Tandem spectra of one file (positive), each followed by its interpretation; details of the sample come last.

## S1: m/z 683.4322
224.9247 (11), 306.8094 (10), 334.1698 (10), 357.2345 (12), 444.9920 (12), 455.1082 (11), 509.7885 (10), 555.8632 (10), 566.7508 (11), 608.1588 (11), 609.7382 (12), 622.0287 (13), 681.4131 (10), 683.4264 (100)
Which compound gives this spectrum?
Composition C35H64NaO11+; not identified further. Another ion of the same compound would help confirm this. Retention time: 402 s.

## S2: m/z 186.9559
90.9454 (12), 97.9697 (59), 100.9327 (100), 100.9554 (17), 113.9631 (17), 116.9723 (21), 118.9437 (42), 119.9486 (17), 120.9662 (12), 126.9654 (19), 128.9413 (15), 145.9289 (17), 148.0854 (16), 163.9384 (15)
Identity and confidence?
Likely inorganic or metal-containing ion. A better scan would help confirm this. Retention time: 995 s.

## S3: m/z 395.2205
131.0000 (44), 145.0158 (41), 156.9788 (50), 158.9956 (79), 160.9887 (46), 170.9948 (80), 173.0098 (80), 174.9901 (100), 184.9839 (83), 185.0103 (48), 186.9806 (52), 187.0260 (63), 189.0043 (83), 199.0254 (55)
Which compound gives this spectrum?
Likely metal adduct ion. A better scan would help confirm this. Retention time: 545 s.

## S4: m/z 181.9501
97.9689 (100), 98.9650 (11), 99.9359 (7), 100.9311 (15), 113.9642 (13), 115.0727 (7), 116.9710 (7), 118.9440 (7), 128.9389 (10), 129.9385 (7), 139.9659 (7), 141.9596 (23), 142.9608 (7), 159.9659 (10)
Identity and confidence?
Likely inorganic or metal-containing ion. Retention time: 991 s.

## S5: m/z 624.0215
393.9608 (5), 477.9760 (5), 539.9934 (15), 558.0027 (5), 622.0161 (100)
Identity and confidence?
Likely inorganic or metal-containing ion. Retention time: 746 s.

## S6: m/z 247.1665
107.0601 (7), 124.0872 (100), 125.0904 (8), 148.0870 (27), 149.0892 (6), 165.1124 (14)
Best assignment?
Ion formula probably C12H19N6+. Retention time: 977 s.
Assigned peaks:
  107.0601: C6H7N2+
  124.0872: C6H10N3+
  148.0870: C8H10N3+ (C4H9N3 lost)
  165.1124: C8H13N4+ (C4H6N2 lost)

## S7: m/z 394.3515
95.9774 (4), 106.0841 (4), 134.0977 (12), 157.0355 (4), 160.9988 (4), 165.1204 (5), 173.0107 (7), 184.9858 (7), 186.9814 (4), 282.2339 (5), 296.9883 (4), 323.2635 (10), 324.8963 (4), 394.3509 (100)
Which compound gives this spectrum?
Ion formula probably C21H48NO5+. The call may need more than this one scan. Retention time: 735 s.

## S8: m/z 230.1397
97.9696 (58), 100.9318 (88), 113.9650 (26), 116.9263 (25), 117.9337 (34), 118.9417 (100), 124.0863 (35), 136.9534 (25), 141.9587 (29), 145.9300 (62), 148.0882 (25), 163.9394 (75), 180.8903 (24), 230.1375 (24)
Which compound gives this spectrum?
Composition C12H16N5+; not identified further. A better scan would help confirm this. Some main peaks are unassigned, so the spectrum may be mixed. Retention time: 997 s.

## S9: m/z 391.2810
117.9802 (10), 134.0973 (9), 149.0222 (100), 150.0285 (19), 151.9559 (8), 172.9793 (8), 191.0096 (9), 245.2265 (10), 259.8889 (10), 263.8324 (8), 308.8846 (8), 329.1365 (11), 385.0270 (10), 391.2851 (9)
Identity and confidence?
Composition C24H39O4+; not identified further. A better scan would help confirm this. Retention time: 671 s.
Assigned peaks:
  149.0222: C8H5O3+
  245.2265: C18H29+
  391.2851: C24H39O4+ precursor

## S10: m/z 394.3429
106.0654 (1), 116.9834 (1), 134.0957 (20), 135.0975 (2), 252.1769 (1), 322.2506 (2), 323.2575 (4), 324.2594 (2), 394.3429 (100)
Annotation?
Tentatively DODPA, CC(C)(C)CC(C)(C)c1ccc(Nc2ccc(C(C)(C)CC(C)(C)C)cc2)cc1 or a related isomer (C28H43N, [M+H]+). A better scan would help confirm this. Retention time: 740 s.
Assigned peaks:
  106.0654: C7H8N+
  134.0957: C9H12N+
  322.2506: C23H32N+ (C5H12 lost)
  394.3429: C28H44N+ precursor
Possible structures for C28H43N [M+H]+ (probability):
  DODPA, CC(C)(C)CC(C)(C)c1ccc(Nc2ccc(C(C)(C)CC(C)(C)C)cc2)cc1 (0.43)
  CCC(C)CC(C)(C)c1ccc(Nc2ccc(C(C)(C)CC(C)(C)C)cc2)cc1 (0.03)
  none of these (0.54)

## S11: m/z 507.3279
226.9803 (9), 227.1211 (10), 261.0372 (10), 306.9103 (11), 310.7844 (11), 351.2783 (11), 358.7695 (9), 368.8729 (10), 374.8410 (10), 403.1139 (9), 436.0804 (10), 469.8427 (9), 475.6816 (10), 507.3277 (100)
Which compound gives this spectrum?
Ion formula probably C27H48NaO7+. Another ion of the same compound would help confirm this. Retention time: 411 s.

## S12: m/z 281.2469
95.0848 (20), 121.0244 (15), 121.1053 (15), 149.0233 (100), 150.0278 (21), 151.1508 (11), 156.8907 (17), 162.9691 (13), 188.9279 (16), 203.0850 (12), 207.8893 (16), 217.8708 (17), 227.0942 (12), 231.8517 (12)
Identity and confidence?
Ion formula probably C18H33O2+. Some main peaks are unassigned, so the spectrum may be mixed. Retention time: 466 s.

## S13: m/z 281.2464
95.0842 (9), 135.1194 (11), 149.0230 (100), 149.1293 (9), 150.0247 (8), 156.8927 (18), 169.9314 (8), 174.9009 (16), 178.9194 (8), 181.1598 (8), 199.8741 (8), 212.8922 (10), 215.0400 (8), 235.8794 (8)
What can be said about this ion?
Ion formula probably C18H33O2+. A better scan would help confirm this. Some main peaks are unassigned, so the spectrum may be mixed. Retention time: 434 s.

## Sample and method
Instrument: maXis
Sample: method: organic extract, maXis; run type: blank
Dataset: Human dataset
